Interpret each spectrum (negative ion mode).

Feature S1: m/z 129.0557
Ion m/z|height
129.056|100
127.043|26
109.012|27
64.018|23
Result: The ion is C6H9O3-. It comes off at 16.2 min. Collision energy 25.

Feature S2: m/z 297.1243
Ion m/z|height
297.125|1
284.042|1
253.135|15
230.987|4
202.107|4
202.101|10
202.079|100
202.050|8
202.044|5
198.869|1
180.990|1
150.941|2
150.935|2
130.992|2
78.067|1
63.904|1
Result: Candidate ion formulas, none certain: C17H17N2O3- (score 0.89, explains 36%). If right, neutral C17H18N2O3, [M-H]-. Under C17H17N2O3-: peaks explained: 253.135 C16H17N2O-, 202.050 C11H8NO3-. Mass differences fit CO2 to 253.135. It comes off at 16.3 min. Collision energy 25.

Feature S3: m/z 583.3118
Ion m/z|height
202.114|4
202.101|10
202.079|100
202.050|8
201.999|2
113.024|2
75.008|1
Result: Tentative composition C30H47O11-. Confidence 0.50. It comes off at 16.4 min. Collision energy 25.
Candidates for C30H48O11 [M-H]-, with the chance of each: Cholic acid glucuronide, CC(CCC(=O)O)C1CCC2C3C(O)CC4CC(OC5OC(C(=O)O)C(O)C(O)C5O)CCC4(C)C3CC(O)C12C (0.05); choloyl-24-O-(beta-glucuronate), CC(CCC(=O)OC1OC(C(=O)O)C(O)C(O)C1O)C1CCC2C3C(O)CC4CC(O)CCC4(C)C3CC(O)C12C (0.05); hyocholoyl-24-O-(beta-glucuronate), CC(CCC(=O)OC1OC(C(=O)O)C(O)C(O)C1O)C1CCC2C3C(O)C(O)C4CC(O)CCC4(C)C3CCC12C (0.04); not listed (0.86)

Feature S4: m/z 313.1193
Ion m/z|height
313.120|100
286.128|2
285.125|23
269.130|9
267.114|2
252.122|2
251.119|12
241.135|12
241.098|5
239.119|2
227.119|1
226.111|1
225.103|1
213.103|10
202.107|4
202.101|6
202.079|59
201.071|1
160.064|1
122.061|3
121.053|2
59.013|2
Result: Mass differences fit CO to 285.125, CO2 to 269.130. It comes off at 16.4 min. Collision energy 25.

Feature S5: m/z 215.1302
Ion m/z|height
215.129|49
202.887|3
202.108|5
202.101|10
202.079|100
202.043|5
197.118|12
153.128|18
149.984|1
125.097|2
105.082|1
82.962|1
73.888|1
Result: Tentative composition C11H19O4-. Much of the strong signal is not assigned to this ion. It comes off at 16.5 min. Collision energy 25.

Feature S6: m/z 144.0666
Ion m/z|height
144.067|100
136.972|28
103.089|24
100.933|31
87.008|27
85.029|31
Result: Tentative composition C6H10NO3-. It comes off at 17.1 min. Collision energy 25.

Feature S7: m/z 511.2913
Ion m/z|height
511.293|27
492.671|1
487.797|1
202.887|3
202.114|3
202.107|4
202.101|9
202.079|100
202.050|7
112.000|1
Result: Tentative composition C27H43O9-. This ion alone may not settle the call. Confidence 0.86. It comes off at 17.2 min. Collision energy 25.

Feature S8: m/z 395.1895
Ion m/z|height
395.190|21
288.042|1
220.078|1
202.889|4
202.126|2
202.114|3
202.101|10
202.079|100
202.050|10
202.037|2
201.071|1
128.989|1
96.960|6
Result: [M-H]- of C21H32O5S, probably pregnenolone sulfate, CC(=O)C1CCC2C3CC=C4CC(OS(=O)(=O)O)CCC4(C)C3CCC12C. Confidence 0.73. It comes off at 17.2 min. Collision energy 25.
Peak formulas, by exact mass: 96.960: HO4S- hydrogen sulfate; 395.190: precursor
Candidates for C21H32O5S [M-H]-, with the chance of each: pregnenolone sulfate, CC(=O)C1CCC2C3CC=C4CC(OS(=O)(=O)O)CCC4(C)C3CCC12C (0.73); not listed (0.27)

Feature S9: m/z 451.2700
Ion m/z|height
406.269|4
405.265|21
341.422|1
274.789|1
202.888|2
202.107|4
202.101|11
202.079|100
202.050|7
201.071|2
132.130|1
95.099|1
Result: Tentative composition C25H39O7-. Confidence 0.88. It comes off at 17.3 min. Collision energy 25.

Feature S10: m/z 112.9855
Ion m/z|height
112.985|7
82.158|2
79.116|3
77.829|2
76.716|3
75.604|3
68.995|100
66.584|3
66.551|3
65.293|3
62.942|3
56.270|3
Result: Ion C2F3O2-, likely [M-H]- of C2HF3O2; structure open. Class: Carboxylic acids and derivatives. This scan alone may not settle the call. Confidence 0.92. It comes off at 17.4 min. Collision energy 25.
Peak formulas, by exact mass: 68.995: CF3- (CO2 lost); 112.985: precursor
Candidates for C2HF3O2 [M-H]-, with the chance of each: Trifluoroacetic acid, O=C(O)C(F)(F)F (0.45); 2,2-difluoro-2-hydroxyacetyl fluoride, O=C(F)C(O)(F)F (0.09); difluoromethyl carbonofluoridate, O=C(F)OC(F)F (0.05); not listed (0.41)

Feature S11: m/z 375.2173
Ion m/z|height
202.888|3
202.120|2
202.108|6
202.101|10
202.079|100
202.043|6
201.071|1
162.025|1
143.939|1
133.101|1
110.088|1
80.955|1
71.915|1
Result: Candidate ion formulas, none certain: C22H31O5- (score 0.84, explains 44%). If right, neutral C22H32O5, [M-H]-. It comes off at 17.4 min. Collision energy 25.

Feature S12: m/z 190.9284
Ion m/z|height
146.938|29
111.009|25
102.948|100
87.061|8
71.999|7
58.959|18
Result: Reads as inorganic or metal-containing ion. Confidence 0.80. It comes off at 17.5 min. Collision energy 25.

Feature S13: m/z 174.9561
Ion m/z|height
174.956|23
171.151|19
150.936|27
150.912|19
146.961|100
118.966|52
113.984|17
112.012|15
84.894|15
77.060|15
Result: Mass differences fit CO to 146.961. It comes off at 17.7 min. Collision energy 25.

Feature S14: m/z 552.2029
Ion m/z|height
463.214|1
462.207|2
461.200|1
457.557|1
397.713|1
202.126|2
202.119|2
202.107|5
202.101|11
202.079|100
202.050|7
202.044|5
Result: Candidate ion formulas, none certain: C31H32F2NO4S- (score 0.31, explains 93%). It comes off at 18.1 min. Collision energy 25.

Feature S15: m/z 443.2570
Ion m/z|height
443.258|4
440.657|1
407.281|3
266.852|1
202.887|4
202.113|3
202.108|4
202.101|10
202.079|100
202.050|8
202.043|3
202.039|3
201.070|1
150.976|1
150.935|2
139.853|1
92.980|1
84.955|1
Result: Tentative composition C24H40ClO5-. This ion alone may not settle the call. It comes off at 18.1 min. Collision energy 25.

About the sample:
Organism or sample type: Homo sapiens
Instrument: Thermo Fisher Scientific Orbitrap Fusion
Material: infant stool
Clinical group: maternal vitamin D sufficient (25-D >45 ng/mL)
Extract: methanol
This injection: vitamin d status: High; chromatography: Reversed phase; Phenomenex Luna C18 (100 mm x 1 mm, 3-micron, 100 angstrom Pore); sample source: Infant Stool MS Ionization
Dataset: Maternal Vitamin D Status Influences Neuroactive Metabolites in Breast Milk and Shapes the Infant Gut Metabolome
